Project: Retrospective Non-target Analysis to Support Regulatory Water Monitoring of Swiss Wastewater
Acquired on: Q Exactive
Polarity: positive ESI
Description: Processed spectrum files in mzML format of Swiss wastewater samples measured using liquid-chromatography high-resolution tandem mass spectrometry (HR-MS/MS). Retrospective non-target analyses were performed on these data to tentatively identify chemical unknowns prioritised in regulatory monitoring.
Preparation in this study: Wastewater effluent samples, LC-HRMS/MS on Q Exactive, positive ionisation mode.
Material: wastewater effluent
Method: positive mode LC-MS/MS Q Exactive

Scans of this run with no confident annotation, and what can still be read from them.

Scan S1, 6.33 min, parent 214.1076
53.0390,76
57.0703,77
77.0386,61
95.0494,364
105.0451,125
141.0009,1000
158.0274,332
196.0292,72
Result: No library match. No formula scored well. Low-mass fragments fit 105.0451 C6H5N2+, 95.0494 C6H7O+, 77.0386 C6H5+, 57.0703 C4H9+, 53.0390 C4H5+.

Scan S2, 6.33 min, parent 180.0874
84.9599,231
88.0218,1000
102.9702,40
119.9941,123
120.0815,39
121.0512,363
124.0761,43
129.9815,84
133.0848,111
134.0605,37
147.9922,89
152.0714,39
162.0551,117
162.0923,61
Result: Best ion formula, uncertain: C6H14NO5+. Some main peaks are unassigned, so the spectrum may be mixed.

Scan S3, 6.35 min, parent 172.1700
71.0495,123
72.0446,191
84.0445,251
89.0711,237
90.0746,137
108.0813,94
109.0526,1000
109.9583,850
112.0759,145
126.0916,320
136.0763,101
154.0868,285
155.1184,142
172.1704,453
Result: Best ion formula, uncertain: C10H22NO+. Some main peaks are unassigned, so the spectrum may be mixed.

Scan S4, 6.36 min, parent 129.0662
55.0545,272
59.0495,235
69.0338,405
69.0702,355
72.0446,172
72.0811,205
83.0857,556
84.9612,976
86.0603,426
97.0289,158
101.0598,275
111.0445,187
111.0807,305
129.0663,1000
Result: Ion formula C5H9N2O2+; adduct and structure open.

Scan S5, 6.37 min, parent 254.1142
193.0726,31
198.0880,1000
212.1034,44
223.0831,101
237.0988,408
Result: Ion formula C11H16N3O4+; adduct and structure open. A better scan would help confirm this. (p = 0.92).
Peak assignments: 212.1034: C9H14N3O3+ (loss of C2H2O) | 198.0880: C8H12N3O3+ (loss of C3H4O)

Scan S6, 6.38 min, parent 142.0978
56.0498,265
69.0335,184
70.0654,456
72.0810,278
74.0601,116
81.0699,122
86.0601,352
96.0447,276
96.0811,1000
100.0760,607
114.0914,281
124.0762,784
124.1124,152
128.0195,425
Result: Likely formula C6H11N3O ([M+H]+, ion C6H12N3O+).

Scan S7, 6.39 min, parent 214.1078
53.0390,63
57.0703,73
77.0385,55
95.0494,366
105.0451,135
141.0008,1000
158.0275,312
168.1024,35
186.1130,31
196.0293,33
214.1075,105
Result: Best ion formula, uncertain: C10H16NO4+. The call may need more than this one scan. Some main peaks are unassigned, so the spectrum may be mixed.

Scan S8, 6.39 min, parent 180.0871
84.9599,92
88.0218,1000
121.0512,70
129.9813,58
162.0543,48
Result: Best ion formula, uncertain: C6H14NO5+. Some main peaks are unassigned, so the spectrum may be mixed.

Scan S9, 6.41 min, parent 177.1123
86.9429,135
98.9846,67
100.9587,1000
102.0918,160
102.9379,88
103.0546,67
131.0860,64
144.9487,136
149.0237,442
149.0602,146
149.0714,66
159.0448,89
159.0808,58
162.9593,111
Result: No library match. No formula scored well. Low-mass fragments fit 102.0918 C5H12NO+.

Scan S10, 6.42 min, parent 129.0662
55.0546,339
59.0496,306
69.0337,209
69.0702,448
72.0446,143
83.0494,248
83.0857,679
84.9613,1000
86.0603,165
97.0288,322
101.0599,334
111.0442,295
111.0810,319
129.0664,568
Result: Ion formula C5H9N2O2+; adduct and structure open.

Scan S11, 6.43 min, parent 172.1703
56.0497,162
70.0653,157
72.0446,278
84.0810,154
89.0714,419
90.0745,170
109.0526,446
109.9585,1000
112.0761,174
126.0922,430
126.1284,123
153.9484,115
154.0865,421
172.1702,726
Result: Best ion formula, uncertain: C10H22NO+.

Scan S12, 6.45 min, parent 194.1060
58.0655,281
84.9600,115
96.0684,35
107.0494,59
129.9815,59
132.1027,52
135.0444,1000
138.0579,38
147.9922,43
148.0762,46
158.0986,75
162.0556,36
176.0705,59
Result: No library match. No formula scored well. Low-mass fragments fit 58.0655 C3H8N+.

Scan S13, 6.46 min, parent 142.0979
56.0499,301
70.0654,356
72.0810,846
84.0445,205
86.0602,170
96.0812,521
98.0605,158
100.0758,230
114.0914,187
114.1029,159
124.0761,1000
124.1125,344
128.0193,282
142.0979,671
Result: Likely formula C6H11N3O ([M+H]+, ion C6H12N3O+). (p = 0.77).
Peak assignments: 142.0979: precursor | 114.1029: C5H12N3+ (loss of CO) | 100.0758: C5H10NO+ (loss of CH2N2) | 98.0605: C5H8NO+ (loss of CH4N2) | 86.0602: C4H8NO+ (loss of C2H4N2) | 84.0445: C4H6NO+ (loss of C2H6N2) | 72.0810: C4H10N+ (loss of C2H2N2O) | 70.0654: C4H8N+ (loss of C2H4N2O) | 56.0499: C3H6N+ (loss of C3H6N2O)

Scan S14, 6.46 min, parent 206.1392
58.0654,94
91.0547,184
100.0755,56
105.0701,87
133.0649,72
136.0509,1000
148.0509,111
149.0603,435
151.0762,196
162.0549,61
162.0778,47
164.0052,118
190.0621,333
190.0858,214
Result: Best ion formula, uncertain: C9H20NO4+. The call may need more than this one scan. Some main peaks are unassigned, so the spectrum may be mixed.

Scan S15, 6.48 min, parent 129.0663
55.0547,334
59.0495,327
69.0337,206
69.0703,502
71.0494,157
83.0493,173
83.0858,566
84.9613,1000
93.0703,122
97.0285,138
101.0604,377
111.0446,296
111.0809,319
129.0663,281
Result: Ion formula C5H9N2O2+; adduct and structure open.
